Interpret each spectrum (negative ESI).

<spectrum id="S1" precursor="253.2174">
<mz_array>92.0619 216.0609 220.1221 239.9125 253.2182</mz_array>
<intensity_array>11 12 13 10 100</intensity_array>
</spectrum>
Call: The ion is C16H29O2-. Observed at 7.0 min. Energy setting: 77.

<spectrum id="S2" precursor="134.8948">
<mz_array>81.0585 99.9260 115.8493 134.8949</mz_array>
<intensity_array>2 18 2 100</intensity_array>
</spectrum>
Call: Likely inorganic or metal-containing ion. A better scan would help confirm this. The spectrum may be mixed. Observed at 7.0 min. Energy setting: 77.

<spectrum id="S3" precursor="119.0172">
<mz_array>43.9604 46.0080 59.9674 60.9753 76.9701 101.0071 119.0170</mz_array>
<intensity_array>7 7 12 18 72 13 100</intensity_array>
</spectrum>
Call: Tentative composition C4H7O2S-. Likely class: Sulfonyls. The spectrum may be mixed. Observed at 7.0 min. Energy setting: 77.
Assigned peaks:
60.9753 CHOS- (loss of C3H6O)
76.9701 CHO2S- (loss of C3H6)
101.0071 C4H5OS- (loss of H2O)
119.0170 C4H7O2S- precursor

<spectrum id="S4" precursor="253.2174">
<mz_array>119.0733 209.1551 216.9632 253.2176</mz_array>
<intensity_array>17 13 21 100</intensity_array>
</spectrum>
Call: Tentative composition C16H29O2-. Observed at 7.1 min. Energy setting: 77.

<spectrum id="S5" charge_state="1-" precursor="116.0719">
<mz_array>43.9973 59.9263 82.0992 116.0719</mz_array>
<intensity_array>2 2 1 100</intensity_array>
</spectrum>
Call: The ion is C5H10NO2-. Observed at 7.1 min. Energy setting: 77.

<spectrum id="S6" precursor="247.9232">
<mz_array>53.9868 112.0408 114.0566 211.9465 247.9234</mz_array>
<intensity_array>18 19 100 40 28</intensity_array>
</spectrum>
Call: Likely inorganic or metal-containing ion. A better scan would help confirm this. Observed at 7.1 min. Energy setting: 77.

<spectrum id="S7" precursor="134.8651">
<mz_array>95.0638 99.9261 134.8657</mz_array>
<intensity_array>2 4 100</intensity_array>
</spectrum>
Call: Likely inorganic or metal-containing ion. A better scan would help confirm this. The spectrum may be mixed. Observed at 7.2 min. Energy setting: 77.

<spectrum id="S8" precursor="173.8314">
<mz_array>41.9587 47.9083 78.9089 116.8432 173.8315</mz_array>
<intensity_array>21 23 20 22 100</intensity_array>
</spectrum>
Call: Likely inorganic or metal-containing ion. Observed at 7.1 min. Energy setting: 77.

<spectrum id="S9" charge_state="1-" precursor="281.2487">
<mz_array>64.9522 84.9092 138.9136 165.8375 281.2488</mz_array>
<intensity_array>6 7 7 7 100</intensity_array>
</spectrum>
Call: The ion is C18H33O2-. Observed at 7.1 min. Energy setting: 77.

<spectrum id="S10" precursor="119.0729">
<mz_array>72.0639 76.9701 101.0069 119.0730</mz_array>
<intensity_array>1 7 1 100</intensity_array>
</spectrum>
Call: Likely inorganic or metal-containing ion. A better scan would help confirm this. Observed at 7.1 min. Energy setting: 77.

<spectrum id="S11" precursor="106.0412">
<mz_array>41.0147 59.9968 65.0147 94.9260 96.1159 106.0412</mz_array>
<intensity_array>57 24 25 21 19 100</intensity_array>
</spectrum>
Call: Likely formula C5H5N3 ([M-H]-, ion C5H4N3-). Observed at 7.1 min. Energy setting: 77.
Assigned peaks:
65.0147 C3HN2- (loss of C2H3N)
106.0412 C5H4N3- precursor

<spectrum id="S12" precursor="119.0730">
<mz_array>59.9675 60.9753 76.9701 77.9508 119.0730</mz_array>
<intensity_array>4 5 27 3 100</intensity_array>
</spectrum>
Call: Likely inorganic or metal-containing ion. Observed at 7.0 min. Energy setting: 77.

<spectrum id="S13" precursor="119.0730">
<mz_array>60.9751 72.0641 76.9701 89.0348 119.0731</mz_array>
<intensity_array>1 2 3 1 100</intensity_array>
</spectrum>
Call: Likely inorganic or metal-containing ion. A better scan would help confirm this. Observed at 7.1 min. Energy setting: 77.

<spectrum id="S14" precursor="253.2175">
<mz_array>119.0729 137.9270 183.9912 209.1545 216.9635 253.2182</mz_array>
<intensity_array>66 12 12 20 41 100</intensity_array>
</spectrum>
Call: Tentative composition C16H29O2-. The spectrum may be mixed. Observed at 7.2 min. Energy setting: 77.

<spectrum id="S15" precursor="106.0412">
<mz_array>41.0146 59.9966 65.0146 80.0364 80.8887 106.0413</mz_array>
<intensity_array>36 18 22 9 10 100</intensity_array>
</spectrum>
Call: Likely formula C5H5N3 ([M-H]-, ion C5H4N3-). Observed at 7.0 min. Energy setting: 77.
Assigned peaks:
65.0146 C3HN2- (loss of C2H3N)
106.0413 C5H4N3- precursor

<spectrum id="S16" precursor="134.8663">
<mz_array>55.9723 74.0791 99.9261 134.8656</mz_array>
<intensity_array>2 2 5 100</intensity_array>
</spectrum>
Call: Likely inorganic or metal-containing ion. A better scan would help confirm this. The spectrum may be mixed. Observed at 7.1 min. Energy setting: 77.

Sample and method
Species: Escherichia coli
Instrument: Thermo Orbitrap Exploris 240
Time: 2 h
Dose: 4x MIC
Strain: clinical isolate
Material: bacterial cell pellet
Title: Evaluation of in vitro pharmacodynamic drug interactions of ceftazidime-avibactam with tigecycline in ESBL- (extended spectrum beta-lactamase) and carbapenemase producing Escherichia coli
